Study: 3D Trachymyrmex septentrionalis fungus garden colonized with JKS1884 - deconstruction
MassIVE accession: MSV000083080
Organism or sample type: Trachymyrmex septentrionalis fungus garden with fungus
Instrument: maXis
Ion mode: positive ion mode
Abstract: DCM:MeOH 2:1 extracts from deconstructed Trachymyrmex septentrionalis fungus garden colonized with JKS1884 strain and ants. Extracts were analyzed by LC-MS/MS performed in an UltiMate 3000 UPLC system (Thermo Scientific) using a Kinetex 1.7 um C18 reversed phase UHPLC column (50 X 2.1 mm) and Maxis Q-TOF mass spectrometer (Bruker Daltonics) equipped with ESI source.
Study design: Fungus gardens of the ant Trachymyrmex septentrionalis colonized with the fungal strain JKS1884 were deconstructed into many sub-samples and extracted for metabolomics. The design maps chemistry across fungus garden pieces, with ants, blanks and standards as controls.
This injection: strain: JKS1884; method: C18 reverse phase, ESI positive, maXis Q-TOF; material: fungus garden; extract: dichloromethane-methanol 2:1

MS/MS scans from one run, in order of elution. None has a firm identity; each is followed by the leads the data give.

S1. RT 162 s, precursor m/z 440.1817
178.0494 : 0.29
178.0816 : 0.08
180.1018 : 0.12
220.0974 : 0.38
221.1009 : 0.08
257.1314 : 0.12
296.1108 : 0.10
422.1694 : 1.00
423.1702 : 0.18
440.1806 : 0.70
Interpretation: Composition C23H26N3O6+; not identified further.

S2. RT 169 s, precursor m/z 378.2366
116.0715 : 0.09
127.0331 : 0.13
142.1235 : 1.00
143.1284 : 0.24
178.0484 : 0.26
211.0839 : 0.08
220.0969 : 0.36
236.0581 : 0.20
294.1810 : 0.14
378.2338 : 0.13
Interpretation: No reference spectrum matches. Formula: undetermined. Low-mass fragments fit 142.1235 C8H16NO+, 116.0715 C5H10NO2+.

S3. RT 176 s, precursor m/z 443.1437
178.0502 : 1.00 C9H8NO3+
179.0511 : 0.09
204.0679 : 0.10
213.1251 : 0.09
219.0813 : 0.06 C16H11O+
232.0958 : 0.64
234.1175 : 0.08
357.1760 : 0.07
397.1357 : 0.88
398.1443 : 0.19
Interpretation: C22H23N2O8+; most likely C22H22N2O8 as [M+H]+. No structure assigned. This scan alone may not settle the call. Confidence 0.73.
